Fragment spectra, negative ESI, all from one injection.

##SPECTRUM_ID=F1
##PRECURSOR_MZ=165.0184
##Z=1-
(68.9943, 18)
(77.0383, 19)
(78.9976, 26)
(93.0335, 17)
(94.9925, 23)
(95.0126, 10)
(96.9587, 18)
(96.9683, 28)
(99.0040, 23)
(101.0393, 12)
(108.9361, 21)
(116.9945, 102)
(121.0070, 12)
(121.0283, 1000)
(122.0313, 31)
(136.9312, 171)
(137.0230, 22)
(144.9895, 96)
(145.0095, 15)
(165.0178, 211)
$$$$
C8H5O4-; most likely C8H6O4 as [M-H]-. No structure assigned. Observed at 5.4 min. CE 40.
Chance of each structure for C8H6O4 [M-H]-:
- Terephthalic acid, O=C(O)c1ccc(C(=O)O)cc1: 0.27
- something else: 0.73
Fragment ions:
- m/z 165.0178 C8H5O4- (precursor)
- m/z 121.0283 C7H5O2- (CO2 lost)

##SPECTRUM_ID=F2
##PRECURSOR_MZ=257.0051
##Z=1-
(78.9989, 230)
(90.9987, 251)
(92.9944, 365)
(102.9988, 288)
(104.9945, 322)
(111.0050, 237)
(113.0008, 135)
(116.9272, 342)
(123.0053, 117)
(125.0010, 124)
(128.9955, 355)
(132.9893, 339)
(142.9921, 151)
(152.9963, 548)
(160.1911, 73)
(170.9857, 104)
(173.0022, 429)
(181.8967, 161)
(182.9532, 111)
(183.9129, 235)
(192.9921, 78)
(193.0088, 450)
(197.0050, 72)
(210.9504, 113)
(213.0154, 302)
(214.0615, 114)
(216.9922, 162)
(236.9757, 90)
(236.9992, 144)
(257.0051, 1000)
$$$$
Ion formula probably C6H4F7O3-. Observed at 5.4 min. CE 40.
Fragment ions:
- m/z 257.0051 C6H4F7O3- (precursor)
- m/z 236.9992 C6H3F6O3- (HF lost)
- m/z 213.0154 C5H4F7O- (CO2 lost)
- m/z 197.0050 C4H3F6O2- (C2HFO lost)
- m/z 193.0088 C5H3F6O- (CHFO2 lost)
- m/z 192.9921 C4H2F5O3- (C2H2F2 lost)
- m/z 173.0022 C5H2F5O- (CH2F2O2 lost)
- m/z 170.9857 C5F5O- (CH4F2O2 lost)
- m/z 142.9921 C4F5-
- m/z 132.9893 C5F3O-
- m/z 123.0053 C4H2F3O-
- m/z 104.9945 C4F3-
- m/z 102.9988 C4HF2O-
- m/z 92.9944 C3F3-

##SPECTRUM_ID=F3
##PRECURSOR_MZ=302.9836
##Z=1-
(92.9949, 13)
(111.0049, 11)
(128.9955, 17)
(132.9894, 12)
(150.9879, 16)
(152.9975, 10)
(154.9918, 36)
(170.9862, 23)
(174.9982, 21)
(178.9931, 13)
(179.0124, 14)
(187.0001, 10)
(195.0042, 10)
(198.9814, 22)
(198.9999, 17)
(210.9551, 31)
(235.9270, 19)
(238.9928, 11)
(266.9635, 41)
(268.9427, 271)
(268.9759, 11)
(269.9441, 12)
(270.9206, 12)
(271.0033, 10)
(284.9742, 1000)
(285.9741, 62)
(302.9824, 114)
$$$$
Likely inorganic or metal-containing ion. Observed at 5.4 min. CE 40.

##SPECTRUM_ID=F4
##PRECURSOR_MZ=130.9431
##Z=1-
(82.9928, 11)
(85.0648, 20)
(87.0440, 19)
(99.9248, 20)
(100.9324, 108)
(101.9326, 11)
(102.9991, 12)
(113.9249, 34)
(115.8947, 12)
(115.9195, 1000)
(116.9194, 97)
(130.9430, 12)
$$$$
Likely inorganic or metal-containing ion. Observed at 5.4 min. CE 40.

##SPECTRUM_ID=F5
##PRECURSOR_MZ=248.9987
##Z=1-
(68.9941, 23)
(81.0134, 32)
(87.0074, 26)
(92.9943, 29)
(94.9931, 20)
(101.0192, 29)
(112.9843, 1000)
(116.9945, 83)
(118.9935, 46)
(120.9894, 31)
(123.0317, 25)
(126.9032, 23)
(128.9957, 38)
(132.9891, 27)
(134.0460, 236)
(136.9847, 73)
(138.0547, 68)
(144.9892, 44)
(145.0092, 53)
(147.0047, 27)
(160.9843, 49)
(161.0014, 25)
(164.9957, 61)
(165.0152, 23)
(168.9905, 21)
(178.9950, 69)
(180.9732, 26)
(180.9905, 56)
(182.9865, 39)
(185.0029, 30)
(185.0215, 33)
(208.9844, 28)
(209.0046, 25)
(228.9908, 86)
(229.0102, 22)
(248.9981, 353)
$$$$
Ion formula probably C7H3F6O3-. The spectrum may be mixed. Observed at 5.4 min. CE 40.
Fragment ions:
- m/z 248.9981 C7H3F6O3- (precursor)
- m/z 228.9908 C7H2F5O3- (HF lost)
- m/z 180.9905 C6HF4O2- (CH2F2O lost)
- m/z 178.9950 C6H2F3O3- (CHF3 lost)
- m/z 164.9957 C6HF4O- (CH2F2O2 lost)
- m/z 136.9847 C4F3O2-
- m/z 118.9935 C4HF2O2-
- m/z 116.9945 C5F3-
- m/z 112.9843 C2F3O2-

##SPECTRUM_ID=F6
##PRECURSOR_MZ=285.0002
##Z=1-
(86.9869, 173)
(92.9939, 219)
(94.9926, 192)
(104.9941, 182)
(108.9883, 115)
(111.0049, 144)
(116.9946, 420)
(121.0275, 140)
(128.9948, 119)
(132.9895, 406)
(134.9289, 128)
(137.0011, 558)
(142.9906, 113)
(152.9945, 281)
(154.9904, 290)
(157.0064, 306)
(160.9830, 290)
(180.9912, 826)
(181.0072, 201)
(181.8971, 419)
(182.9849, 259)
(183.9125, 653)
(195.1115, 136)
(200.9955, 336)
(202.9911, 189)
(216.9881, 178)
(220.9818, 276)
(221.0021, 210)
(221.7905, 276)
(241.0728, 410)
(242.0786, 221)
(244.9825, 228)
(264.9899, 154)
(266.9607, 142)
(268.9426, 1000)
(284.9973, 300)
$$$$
The ion is C7H4F7O4-. This scan alone may not settle the call. Observed at 5.5 min. CE 40.

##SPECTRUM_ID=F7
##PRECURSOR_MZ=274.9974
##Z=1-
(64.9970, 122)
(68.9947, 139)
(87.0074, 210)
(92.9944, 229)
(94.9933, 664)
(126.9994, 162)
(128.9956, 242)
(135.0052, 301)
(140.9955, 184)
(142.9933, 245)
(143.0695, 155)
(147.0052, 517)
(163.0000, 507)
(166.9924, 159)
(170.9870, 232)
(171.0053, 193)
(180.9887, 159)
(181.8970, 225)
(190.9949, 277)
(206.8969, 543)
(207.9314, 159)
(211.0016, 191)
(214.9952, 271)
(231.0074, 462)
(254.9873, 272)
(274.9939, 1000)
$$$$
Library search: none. No formula scored well. Mass differences fit CO2 to 231.0074. The spectrum may be mixed. Observed at 5.4 min. CE 40.

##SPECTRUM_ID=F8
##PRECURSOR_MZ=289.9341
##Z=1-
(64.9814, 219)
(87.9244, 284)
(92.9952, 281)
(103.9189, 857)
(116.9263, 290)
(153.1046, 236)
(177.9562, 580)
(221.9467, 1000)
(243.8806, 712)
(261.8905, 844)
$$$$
Likely inorganic or metal-containing ion. Observed at 5.5 min. CE 40.

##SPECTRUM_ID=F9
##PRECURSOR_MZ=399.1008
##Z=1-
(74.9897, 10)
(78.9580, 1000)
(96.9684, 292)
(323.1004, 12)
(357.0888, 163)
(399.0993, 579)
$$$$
[M-H]- of C13H25N2O8PS; a weak lead is S-acetylphosphopantotheine, CC(=O)SCCNC(=O)CCNC(=O)C(O)C(C)(C)COP(=O)(O)O or something close to it. Likely class: Carboxylic acids and derivatives. Observed at 5.4 min. CE 40.
Chance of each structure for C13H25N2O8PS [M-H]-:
- S-acetylphosphopantotheine, CC(=O)SCCNC(=O)CCNC(=O)C(O)C(C)(C)COP(=O)(O)O: 0.38
- something else: 0.62
Fragment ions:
- m/z 399.0993 C13H24N2O8PS- (precursor)
- m/z 357.0888 C11H22N2O7PS- (C2H2O lost)
- m/z 96.9684 H2O4P-
- m/z 78.9580 O3P-

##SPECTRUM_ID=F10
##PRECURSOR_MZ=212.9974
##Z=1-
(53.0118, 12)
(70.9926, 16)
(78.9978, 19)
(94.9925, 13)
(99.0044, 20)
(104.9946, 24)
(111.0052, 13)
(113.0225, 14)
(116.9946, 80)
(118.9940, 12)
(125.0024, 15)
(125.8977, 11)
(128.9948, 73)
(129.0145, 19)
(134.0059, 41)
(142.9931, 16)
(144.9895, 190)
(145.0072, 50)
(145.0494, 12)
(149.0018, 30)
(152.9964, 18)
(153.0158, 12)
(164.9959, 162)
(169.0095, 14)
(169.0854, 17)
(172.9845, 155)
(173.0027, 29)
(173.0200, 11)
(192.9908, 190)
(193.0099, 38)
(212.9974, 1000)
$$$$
C7H2F5O2-; most likely C7H3F5O2 as [M-H]-. No structure assigned. Observed at 5.4 min. CE 40.
Fragment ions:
- m/z 212.9974 C7H2F5O2- (precursor)
- m/z 192.9908 C7HF4O2- (HF lost)
- m/z 164.9959 C6HF4O- (CHFO lost)
- m/z 125.0024 C4HF4- (C3HFO2 lost)
- m/z 118.9940 C4HF2O2- (C3HF3 lost)
- m/z 116.9946 C5F3- (C2H2F2O2 lost)
- m/z 104.9946 C4F3-
- m/z 99.0044 C5HF2-
- m/z 70.9926 C3FO-

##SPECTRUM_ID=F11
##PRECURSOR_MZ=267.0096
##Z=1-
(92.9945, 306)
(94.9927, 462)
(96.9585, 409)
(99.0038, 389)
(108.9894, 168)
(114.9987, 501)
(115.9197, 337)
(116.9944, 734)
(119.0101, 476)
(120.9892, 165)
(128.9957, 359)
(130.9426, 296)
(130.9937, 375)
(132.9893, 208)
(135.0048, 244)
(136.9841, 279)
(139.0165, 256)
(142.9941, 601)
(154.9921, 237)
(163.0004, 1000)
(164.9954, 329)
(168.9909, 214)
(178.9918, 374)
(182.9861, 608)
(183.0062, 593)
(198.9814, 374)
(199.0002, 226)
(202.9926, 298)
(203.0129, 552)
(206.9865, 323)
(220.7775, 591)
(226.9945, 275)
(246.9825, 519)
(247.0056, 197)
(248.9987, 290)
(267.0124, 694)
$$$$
Ion formula probably C7H5F6O4-. Observed at 5.4 min. CE 40.
Fragment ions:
- m/z 248.9987 C7H3F6O3- (H2O lost)
- m/z 206.9865 C5HF6O2- (C2H4O2 lost)
- m/z 203.0129 C6H4F5O2- (CHFO2 lost)
- m/z 202.9926 C6HF6O- (CH2O2 + H2O lost)
- m/z 199.0002 C6H3F4O3- (CH2F2O lost)
- m/z 183.0062 C6H3F4O2- (CH2F2O2 lost)
- m/z 182.9861 C6F5O- (CH5FO3 lost)
- m/z 164.9954 C6HF4O-
- m/z 136.9841 C4F3O2-
- m/z 135.0048 C5H2F3O-
- m/z 132.9893 C5F3O-
- m/z 130.9937 C5HF2O2-
- m/z 120.9892 C4F3O-
- m/z 119.0101 C5H2F3-
- m/z 116.9944 C5F3-
- m/z 114.9987 C5HF2O-
- m/z 108.9894 C3F3O-
- m/z 99.0038 C5HF2-
- m/z 92.9945 C3F3-

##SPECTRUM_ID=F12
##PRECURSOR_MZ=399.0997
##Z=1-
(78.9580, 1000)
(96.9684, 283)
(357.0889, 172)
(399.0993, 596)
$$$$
[M-H]- of C13H25N2O8PS; a weak lead is S-acetylphosphopantotheine, CC(=O)SCCNC(=O)CCNC(=O)C(O)C(C)(C)COP(=O)(O)O or something close to it. Likely class: Carboxylic acids and derivatives. Observed at 5.4 min. CE 40.
Chance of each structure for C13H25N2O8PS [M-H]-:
- S-acetylphosphopantotheine, CC(=O)SCCNC(=O)CCNC(=O)C(O)C(C)(C)COP(=O)(O)O: 0.38
- something else: 0.62
Fragment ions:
- m/z 399.0993 C13H24N2O8PS- (precursor)
- m/z 357.0889 C11H22N2O7PS- (C2H2O lost)
- m/z 96.9684 H2O4P-
- m/z 78.9580 O3P-

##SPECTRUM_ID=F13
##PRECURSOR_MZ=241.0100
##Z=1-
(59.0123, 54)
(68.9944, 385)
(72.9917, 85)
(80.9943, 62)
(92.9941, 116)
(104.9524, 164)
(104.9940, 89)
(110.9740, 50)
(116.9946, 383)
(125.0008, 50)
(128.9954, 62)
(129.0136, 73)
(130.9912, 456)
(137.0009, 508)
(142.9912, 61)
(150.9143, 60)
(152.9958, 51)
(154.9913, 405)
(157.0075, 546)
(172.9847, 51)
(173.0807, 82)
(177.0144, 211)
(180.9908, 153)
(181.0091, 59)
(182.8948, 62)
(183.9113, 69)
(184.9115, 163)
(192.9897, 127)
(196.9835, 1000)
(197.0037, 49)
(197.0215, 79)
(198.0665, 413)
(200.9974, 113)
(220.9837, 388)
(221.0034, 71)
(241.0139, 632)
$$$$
Ion formula probably C6H4F7O2-. Observed at 5.4 min. CE 40.
Fragment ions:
- m/z 221.0034 C6H3F6O2- (HF lost)
- m/z 197.0037 C4H3F6O2- (C2HF lost)
- m/z 196.9835 C4F7O- (C2H4O lost)
- m/z 192.9897 C5F7- (CH4O2 lost)
- m/z 181.0091 C4H3F6O- (C2HFO lost)
- m/z 177.0144 C5H3F6- (CHFO2 lost)
- m/z 172.9847 C2F7O- (C4H4O lost)
- m/z 157.0075 C5H2F5- (CH2F2O2 lost)
- m/z 154.9913 C5F5- (CH4F2O2 lost)
- m/z 152.9958 C5HF4O- (CH3F3O lost)
- m/z 142.9912 C4F5- (C2H4F2O2 lost)
- m/z 137.0009 C5HF4-
- m/z 116.9946 C5F3-
- m/z 104.9940 C4F3-
- m/z 92.9941 C3F3-
- m/z 80.9943 C2F3-
- m/z 68.9944 CF3-
- m/z 59.0123 C2H3O2-

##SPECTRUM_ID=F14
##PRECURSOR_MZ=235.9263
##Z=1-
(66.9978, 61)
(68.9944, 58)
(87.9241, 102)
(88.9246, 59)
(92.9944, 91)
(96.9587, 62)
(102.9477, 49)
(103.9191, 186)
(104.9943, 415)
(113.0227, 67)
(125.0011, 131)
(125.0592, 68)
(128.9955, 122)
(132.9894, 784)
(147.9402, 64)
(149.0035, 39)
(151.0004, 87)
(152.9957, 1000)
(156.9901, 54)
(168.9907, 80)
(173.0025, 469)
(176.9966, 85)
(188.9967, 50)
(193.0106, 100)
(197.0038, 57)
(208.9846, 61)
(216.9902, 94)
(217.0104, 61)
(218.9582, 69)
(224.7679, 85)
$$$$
Likely inorganic or metal-containing ion. This scan alone may not settle the call. Observed at 5.4 min. CE 40.

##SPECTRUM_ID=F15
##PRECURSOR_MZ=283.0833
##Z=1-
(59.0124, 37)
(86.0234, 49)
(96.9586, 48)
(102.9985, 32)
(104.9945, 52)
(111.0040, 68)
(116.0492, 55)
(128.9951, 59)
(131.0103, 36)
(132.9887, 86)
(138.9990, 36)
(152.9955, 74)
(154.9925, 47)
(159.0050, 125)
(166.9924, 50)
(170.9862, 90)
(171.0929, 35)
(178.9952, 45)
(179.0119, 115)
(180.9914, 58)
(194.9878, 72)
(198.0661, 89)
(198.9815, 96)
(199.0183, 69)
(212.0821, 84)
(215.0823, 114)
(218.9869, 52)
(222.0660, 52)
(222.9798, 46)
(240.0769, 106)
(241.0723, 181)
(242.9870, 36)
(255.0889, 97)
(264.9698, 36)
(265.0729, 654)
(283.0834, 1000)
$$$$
C14H11N4O3-; most likely C14H12N4O3 as [M-H]-. No structure assigned. The spectrum may be mixed. Observed at 5.4 min. CE 40.
Fragment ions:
- m/z 283.0834 C14H11N4O3- (precursor)
- m/z 265.0729 C14H9N4O2- (H2O lost)
- m/z 255.0889 C13H11N4O2- (CO lost)
- m/z 241.0723 C12H9N4O2- (C2H2O lost)
- m/z 240.0769 C13H10N3O2- (HNCO lost)
- m/z 222.0660 C13H8N3O- (CH3NO2 lost)
- m/z 215.0823 C12H11N2O2- (C2N2O lost)
- m/z 212.0821 C12H10N3O- (C2HNO2 lost)
- m/z 198.0661 C11H8N3O- (C3H3NO2 lost)
- m/z 171.0929 C11H11N2-
- m/z 116.0492 C8H6N-

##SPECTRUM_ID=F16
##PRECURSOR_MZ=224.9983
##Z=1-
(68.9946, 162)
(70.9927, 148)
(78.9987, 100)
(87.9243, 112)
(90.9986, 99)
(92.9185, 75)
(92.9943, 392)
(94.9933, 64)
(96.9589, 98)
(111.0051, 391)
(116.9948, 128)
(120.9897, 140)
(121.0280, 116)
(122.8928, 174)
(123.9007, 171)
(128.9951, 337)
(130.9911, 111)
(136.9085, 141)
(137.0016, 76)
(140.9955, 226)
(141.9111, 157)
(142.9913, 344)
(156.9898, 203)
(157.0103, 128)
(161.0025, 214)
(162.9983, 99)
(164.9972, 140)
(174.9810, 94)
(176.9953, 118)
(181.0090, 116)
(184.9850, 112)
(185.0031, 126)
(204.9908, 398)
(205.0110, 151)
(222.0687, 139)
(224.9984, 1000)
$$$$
Ion formula probably C5H3F6O3-. Observed at 5.5 min. CE 40.
Fragment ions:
- m/z 224.9984 C5H3F6O3- (precursor)
- m/z 204.9908 C5H2F5O3- (HF lost)
- m/z 181.0090 C4H3F6O- (CO2 lost)
- m/z 174.9810 C4F5O2- (CH3FO lost)
- m/z 164.9972 C3H2F5O2- (C2HFO lost)
- m/z 162.9983 C4HF6- (CH2O3 lost)
- m/z 161.0025 C4H2F5O- (CHFO2 lost)
- m/z 142.9913 C4F5- (CH3FO3 lost)
- m/z 140.9955 C4HF4O- (CH2F2O2 lost)
- m/z 130.9911 C3F5- (C2H3FO3 lost)
- m/z 128.9951 C3HF4O- (C2H2F2O2 lost)
- m/z 120.9897 C4F3O-
- m/z 116.9948 C5F3-
- m/z 111.0051 C3H2F3O-
- m/z 92.9943 C3F3-
- m/z 90.9986 C3HF2O-
- m/z 70.9927 C3FO-
- m/z 68.9946 CF3-

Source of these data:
Source: Edwardsiella tarda
Instrument: Agilent 6470A
Preparation in this study: Cells grown in M9 with or without Arg for 5 h, quenched in cold methanol, extracted with methanol, dried, redissolved in 80% methanol; Vanquish UHPLC with C18 column, Orbitrap MS, Compound Discoverer.
This injection: treatment: control (no arginine); medium: M9 minimal medium; material: Bacterial cells; time: 5 h; strain: ATCC 15947
Project: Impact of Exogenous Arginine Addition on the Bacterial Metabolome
